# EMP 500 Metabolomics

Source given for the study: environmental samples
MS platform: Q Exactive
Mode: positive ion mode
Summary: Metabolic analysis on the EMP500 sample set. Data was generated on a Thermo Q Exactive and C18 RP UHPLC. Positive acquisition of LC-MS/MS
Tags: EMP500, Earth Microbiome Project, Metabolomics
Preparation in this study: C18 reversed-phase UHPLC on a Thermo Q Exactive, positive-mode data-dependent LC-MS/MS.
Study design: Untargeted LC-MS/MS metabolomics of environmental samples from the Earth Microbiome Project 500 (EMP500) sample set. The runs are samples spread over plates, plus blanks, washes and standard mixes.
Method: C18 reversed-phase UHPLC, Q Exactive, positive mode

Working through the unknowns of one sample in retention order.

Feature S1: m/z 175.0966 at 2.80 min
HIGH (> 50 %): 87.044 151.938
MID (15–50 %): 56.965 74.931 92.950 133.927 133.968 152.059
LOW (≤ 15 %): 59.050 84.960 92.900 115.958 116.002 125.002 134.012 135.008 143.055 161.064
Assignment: Composition C8H15O4+; not identified further. This scan alone may not settle the call. Much of the strong signal is not assigned to this ion.

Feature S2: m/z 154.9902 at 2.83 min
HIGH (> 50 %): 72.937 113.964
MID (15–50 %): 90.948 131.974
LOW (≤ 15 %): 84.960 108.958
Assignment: Reads as inorganic or metal-containing ion. Estimated probability 0.80.

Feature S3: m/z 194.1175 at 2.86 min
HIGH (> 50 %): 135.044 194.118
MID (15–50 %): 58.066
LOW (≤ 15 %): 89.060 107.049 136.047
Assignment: C11H16NO2+; most likely C11H16NO2 as [M]+. No structure assigned. Estimated probability 0.88.
Assigned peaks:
- 58.066 = C3H8N+
- 107.049 = C7H7O+
- 135.044 = C8H7O2+
- 194.118 = C11H16NO2+ (precursor)
Candidates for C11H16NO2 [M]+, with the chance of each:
- 0.57 (4-carboxyphenyl)methyl-trimethylazanium, C[N+](C)(C)Cc1ccc(C(=O)O)cc1
- 0.06 (3-carboxyphenyl)methyl-trimethylazanium, C[N+](C)(C)Cc1cccc(C(=O)O)c1
- 0.37 other

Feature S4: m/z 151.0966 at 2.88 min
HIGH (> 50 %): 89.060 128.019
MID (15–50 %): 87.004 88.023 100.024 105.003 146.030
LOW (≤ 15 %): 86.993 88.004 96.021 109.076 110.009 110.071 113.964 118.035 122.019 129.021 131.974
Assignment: Composition C6H15O4+; not identified further. Much of the strong signal is not assigned to this ion.

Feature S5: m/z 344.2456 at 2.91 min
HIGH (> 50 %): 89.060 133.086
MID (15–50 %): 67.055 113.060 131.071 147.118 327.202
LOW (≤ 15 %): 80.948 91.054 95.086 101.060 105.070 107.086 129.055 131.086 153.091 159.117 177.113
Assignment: By mass alone: 131.086 C10H11+, 131.071 C6H11O3+, 129.055 C6H9O3+, 113.060 C6H9O2+, 107.086 C8H11+, 105.070 C8H9+, 101.060 C5H9O2+, 95.086 C7H11+, 91.054 C7H7+, 89.060 C4H9O2+, 67.055 C5H7+. Often a marker: 89.060 (polyethylene glycol unit); isomers are possible.

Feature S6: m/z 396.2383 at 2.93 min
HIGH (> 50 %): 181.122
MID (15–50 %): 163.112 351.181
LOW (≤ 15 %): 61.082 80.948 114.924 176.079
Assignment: Best ion formula, uncertain: C21H34NO6+. Estimated probability 0.54.
Assigned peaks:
- 163.112 = C11H15O+
- 181.122 = C11H17O2+
- 351.181 = C19H27O6+

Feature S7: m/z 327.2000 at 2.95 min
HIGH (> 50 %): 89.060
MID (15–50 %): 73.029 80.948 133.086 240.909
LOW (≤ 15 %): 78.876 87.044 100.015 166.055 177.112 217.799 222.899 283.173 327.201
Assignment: Likely heptaethylene glycol, OCCOCCOCCOCCOCCOCCOCCO (C14H30O8, [M+H]+). Class: Organooxygen compounds. Estimated probability 0.72.
Assigned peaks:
- 73.029 = C3H5O2+
- 87.044 = C4H7O2+
- 89.060 = C4H9O2+
- 133.086 = C6H13O3+
- 177.112 = C8H17O4+
- 327.201 = C14H31O8+ (precursor)
Candidates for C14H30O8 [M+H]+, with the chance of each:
- 0.72 heptaethylene glycol, OCCOCCOCCOCCOCCOCCOCCO
- 0.28 other

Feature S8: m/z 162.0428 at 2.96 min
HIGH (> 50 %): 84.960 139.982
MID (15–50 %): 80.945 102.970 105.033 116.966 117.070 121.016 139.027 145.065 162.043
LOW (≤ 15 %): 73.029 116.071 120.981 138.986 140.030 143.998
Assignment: Precursor loses C3H9N to 102.970.
